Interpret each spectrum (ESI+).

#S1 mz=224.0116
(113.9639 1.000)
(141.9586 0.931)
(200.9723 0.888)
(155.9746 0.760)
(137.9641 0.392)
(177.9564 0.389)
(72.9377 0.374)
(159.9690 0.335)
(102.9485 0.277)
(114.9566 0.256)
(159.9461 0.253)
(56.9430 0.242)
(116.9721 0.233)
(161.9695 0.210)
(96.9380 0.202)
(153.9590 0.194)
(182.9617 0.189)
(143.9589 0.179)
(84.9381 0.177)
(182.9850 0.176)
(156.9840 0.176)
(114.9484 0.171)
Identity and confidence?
Likely inorganic or metal-containing ion. Observed at 358 s.

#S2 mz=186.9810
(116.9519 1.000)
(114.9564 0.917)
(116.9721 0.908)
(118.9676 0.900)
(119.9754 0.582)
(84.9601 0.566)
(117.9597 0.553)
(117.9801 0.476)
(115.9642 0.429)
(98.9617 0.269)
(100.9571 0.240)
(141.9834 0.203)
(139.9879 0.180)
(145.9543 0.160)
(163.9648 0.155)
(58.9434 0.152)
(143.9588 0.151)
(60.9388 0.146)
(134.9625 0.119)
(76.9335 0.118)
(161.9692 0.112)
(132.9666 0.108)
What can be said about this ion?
Likely inorganic or metal-containing ion. Observed at 357 s.

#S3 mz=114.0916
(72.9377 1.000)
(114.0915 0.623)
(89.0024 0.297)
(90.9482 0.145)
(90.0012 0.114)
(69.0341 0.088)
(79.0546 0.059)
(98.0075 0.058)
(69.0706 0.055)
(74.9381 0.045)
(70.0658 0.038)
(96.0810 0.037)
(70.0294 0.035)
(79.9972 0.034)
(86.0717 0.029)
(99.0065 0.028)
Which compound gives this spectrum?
Tentative composition C6H12NO+. Much of the strong signal is not assigned to this ion. Observed at 361 s.

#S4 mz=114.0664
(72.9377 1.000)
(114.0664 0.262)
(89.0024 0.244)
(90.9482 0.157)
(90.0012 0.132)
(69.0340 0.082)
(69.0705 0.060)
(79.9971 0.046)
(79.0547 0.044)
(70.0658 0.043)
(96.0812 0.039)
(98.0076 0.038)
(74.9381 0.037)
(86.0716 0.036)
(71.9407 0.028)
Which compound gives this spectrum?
Tentative composition C4H8N3O+. Much of the strong signal is not assigned to this ion. Observed at 362 s.

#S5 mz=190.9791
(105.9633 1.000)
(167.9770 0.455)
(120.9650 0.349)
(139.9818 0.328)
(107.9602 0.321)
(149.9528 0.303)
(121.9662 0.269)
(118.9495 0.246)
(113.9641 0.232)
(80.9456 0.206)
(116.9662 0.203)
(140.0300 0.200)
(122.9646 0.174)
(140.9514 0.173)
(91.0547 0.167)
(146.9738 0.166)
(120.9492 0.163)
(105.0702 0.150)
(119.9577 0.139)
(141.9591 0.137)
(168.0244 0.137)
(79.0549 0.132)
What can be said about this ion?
Likely inorganic or metal-containing ion. Observed at 358 s.

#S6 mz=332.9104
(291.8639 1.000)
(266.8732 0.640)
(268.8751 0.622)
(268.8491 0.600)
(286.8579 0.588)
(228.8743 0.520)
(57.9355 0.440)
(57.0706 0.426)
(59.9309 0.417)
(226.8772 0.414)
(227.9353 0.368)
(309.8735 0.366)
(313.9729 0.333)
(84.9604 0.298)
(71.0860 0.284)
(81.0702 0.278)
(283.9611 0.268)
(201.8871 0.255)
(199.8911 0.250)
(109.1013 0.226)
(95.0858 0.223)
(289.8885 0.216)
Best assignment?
Likely inorganic or metal-containing ion. Observed at 357 s.

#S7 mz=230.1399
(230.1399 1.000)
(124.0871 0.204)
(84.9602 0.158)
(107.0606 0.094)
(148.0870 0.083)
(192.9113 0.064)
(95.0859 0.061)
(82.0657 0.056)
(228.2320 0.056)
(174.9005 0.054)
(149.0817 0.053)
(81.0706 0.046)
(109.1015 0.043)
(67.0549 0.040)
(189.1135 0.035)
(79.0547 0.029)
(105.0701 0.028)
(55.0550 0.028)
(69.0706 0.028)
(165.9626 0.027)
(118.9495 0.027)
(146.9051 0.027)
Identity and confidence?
Tentative composition C12H16N5+. Observed at 361 s.
Assigned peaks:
  230.1399 C12H16N5+ (precursor)
  189.1135 C10H13N4+ loss of C2H3N
  149.0817 C7H9N4+ loss of C5H7N
  148.0870 C8H10N3+ loss of C4H6N2
  124.0871 C6H10N3+
  109.1015 C8H13+
  107.0606 C6H7N2+
  105.0701 C8H9+
  95.0859 C7H11+
  82.0657 C5H8N+
  81.0706 C6H9+
  79.0547 C6H7+
  69.0706 C5H9+
  67.0549 C5H7+
  55.0550 C4H7+

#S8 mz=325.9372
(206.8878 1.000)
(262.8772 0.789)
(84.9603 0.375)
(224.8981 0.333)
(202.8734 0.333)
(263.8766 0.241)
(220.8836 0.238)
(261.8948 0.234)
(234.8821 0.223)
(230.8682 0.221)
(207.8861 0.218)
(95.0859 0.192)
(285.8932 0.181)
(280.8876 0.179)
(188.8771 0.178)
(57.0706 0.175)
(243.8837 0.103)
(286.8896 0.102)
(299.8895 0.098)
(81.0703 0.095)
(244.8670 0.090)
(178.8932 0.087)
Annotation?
Likely inorganic or metal-containing ion. Observed at 359 s.

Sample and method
Source: Mus musculus
MS platform: Q Exactive
Latitude and longitude as deposited: 35.19 N, 97.44 W
Material: heart slices
Extract: methanol-water (1:1)
Method: C8 column, positive mode, Q Exactive
Data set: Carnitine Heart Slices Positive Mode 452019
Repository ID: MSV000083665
